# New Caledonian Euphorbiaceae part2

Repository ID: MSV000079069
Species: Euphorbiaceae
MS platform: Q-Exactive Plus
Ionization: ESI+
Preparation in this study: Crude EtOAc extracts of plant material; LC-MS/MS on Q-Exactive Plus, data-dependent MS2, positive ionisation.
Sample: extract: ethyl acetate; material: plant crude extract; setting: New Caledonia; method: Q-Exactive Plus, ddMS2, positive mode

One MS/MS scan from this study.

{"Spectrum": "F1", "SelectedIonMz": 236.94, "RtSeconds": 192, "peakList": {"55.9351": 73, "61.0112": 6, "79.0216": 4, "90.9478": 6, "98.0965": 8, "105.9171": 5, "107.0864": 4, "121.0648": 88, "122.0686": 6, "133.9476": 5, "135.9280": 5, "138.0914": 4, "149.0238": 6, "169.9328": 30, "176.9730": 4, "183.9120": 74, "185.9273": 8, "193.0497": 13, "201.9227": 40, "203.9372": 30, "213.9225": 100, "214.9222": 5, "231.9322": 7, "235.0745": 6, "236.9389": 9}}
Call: Reads as inorganic or metal-containing ion. Confidence 0.80.
